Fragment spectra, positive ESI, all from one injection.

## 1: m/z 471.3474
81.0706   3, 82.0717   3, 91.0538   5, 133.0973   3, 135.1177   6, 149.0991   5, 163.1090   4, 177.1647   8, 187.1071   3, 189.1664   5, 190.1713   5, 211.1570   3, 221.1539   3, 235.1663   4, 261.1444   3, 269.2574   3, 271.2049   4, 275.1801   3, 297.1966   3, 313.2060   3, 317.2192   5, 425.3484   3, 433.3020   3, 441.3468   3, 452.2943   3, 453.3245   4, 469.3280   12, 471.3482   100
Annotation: Ion C30H47O4+, likely [M+H]+ of C30H46O4; structure open. Retention 363 s.

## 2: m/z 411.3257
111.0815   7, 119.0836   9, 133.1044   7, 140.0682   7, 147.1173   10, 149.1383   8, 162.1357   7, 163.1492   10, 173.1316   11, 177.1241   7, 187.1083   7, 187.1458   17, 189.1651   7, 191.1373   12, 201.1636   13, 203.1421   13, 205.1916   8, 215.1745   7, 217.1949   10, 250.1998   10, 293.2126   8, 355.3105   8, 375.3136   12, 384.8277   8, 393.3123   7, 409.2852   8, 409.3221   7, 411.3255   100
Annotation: Best ion formula, uncertain: C28H43O2+. Retention 365 s.

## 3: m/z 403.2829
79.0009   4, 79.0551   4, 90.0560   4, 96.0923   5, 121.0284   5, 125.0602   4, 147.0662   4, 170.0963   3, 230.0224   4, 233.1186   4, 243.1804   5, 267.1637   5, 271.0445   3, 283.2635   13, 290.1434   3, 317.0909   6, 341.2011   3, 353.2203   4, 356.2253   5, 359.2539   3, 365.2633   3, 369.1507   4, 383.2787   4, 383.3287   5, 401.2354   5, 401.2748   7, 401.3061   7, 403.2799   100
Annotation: Low-mass fragments fit 170.0963 C12H12N+, 147.0662 C7H7N4+, 125.0602 C7H9O2+. Retention 366 s.

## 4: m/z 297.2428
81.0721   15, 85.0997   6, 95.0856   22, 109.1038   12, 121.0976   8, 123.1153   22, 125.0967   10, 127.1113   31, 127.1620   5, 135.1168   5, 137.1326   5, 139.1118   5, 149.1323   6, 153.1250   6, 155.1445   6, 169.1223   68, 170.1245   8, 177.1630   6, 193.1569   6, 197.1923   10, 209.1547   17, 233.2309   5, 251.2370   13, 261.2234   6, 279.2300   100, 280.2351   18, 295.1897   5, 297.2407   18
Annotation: Composition C18H33O3+; not identified further. This scan alone may not settle the call. Retention 369 s.

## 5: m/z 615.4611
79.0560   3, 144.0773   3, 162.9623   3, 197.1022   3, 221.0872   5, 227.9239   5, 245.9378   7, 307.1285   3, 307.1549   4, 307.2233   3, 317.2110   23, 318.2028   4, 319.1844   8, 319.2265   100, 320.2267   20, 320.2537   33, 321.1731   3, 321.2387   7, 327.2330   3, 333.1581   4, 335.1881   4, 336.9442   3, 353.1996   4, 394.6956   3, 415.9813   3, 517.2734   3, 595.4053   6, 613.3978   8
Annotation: Best ion formula, uncertain: C36H64NaO6+. This scan alone may not settle the call. Retention 370 s.
Peaks:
  321.2387 C18H34NaO3+
  319.2265 C20H31O3+
  317.2110 C20H29O3+

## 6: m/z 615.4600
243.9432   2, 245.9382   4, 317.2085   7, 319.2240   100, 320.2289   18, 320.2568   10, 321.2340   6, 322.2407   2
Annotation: Composition C36H64NaO6+; not identified further. This scan alone may not settle the call. Retention 371 s.
Peaks:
  319.2240 C18H32NaO3+
  317.2085 C18H30NaO3+

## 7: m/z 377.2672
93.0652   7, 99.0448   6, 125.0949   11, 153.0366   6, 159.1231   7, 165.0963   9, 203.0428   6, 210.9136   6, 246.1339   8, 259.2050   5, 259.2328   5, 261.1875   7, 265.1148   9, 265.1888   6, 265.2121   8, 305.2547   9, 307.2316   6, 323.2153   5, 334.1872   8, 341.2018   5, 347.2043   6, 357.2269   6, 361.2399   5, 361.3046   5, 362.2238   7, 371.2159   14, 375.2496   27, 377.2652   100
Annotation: Low-mass fragments fit 159.1231 C6H15N4O+. Retention 373 s.

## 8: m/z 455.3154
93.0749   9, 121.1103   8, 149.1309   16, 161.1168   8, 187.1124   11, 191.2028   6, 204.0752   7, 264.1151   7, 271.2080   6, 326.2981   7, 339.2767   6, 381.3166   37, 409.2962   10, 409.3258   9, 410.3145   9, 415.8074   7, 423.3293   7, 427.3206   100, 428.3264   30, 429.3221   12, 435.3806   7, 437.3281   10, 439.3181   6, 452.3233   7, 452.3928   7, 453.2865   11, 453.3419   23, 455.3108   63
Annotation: Precursor loses CO to 427.3206. Low-mass fragments fit 161.1168 C8H17O3+. Retention 373 s.

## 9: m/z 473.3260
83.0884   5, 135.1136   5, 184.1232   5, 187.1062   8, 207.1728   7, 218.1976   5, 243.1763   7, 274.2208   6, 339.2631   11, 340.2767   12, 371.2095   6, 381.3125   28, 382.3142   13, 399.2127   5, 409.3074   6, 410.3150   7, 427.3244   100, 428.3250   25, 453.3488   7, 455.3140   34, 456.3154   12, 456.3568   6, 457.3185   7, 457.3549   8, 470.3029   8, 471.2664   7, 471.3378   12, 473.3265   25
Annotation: Composition C29H45O5+; not identified further. Retention 373 s.

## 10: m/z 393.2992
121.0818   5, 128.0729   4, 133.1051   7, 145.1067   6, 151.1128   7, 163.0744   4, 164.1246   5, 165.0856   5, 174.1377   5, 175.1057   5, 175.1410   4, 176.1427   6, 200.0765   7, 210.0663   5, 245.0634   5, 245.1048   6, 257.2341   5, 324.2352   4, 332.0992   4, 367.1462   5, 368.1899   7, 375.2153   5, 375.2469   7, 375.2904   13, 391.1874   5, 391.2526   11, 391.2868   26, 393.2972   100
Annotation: Best ion formula, uncertain: C24H41O4+. Retention 373 s.

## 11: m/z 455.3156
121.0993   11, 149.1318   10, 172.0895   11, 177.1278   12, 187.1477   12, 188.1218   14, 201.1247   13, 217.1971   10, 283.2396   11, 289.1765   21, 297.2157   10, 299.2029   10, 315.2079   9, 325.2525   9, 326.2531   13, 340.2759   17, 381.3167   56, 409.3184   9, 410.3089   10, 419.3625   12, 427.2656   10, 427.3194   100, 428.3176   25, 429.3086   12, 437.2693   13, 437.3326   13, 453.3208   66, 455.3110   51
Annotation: Precursor loses CO to 427.3194. Low-mass fragments fit 149.1318 C11H17+. Retention 374 s.

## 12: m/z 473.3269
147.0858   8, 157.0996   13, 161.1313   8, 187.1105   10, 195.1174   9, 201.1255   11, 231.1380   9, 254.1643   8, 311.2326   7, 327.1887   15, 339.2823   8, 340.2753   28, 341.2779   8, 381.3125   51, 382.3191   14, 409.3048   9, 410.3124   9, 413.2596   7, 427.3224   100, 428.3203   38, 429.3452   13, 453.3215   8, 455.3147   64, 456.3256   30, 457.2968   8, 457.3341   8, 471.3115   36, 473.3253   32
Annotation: Best ion formula, uncertain: C29H45O5+. Retention 374 s.

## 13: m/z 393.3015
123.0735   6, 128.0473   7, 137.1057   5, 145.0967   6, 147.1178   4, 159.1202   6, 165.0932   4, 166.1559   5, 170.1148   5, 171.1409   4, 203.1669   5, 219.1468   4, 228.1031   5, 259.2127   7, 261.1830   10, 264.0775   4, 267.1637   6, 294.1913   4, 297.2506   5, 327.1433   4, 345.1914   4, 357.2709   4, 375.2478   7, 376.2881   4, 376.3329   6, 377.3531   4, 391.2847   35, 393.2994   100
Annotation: Best ion formula, uncertain: C24H41O4+. This scan alone may not settle the call. Retention 375 s.

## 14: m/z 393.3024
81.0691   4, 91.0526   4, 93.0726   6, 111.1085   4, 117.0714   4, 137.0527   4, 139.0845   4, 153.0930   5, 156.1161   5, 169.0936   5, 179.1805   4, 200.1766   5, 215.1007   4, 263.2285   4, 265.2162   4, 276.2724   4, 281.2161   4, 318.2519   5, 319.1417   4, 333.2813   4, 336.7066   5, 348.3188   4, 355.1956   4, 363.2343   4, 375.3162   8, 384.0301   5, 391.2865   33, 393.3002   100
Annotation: Precursor loses C2H4O2 to 333.2813. Low-mass fragments fit 81.0691 C6H9+. Retention 376 s.

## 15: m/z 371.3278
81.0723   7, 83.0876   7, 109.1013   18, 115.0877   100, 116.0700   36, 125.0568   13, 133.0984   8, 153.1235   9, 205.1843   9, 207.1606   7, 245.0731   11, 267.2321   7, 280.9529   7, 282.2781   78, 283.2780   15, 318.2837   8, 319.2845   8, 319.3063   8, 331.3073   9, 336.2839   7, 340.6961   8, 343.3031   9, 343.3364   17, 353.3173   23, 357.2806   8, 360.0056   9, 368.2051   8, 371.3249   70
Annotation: Best ion formula, uncertain: C21H43N2O3+. This scan alone may not settle the call. Retention 377 s.

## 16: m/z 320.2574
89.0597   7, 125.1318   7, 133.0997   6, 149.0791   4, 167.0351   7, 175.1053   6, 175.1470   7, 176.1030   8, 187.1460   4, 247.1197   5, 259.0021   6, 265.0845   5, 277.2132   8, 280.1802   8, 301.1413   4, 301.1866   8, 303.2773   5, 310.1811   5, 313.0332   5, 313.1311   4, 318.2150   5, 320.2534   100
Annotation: Best ion formula, uncertain: C20H34NO2+. This scan alone may not settle the call. Retention 377 s.

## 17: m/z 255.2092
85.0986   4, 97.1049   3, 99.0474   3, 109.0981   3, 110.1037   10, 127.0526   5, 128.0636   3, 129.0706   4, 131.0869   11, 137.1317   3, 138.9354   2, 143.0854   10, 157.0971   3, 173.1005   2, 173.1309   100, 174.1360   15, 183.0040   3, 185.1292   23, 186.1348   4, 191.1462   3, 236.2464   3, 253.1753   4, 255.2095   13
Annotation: Best ion formula, uncertain: C19H27+. This scan alone may not settle the call. Retention 378 s.

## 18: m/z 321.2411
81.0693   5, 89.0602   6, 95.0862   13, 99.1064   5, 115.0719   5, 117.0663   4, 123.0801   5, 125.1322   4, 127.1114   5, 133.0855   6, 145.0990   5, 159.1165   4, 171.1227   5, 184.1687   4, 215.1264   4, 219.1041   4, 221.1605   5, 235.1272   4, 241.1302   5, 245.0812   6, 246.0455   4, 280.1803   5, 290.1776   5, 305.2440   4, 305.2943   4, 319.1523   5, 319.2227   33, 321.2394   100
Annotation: Low-mass fragments fit 159.1165 C12H15+, 127.1114 C8H15O+, 125.1322 C9H17+, 123.0801 C8H11O+, 89.0602 C4H9O2+, 81.0693 C6H9+. Commonly read as 89.0602 (polyethylene glycol unit), though other structures fit. Retention 381 s.

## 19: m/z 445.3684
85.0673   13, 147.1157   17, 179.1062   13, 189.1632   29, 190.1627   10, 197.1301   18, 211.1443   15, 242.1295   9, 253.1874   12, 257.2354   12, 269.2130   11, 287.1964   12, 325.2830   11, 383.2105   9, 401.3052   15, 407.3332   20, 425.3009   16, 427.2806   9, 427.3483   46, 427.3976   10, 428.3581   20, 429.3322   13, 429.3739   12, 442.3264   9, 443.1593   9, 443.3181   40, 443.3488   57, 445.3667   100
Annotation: Best ion formula, uncertain: C29H49O3+. Retention 381 s.
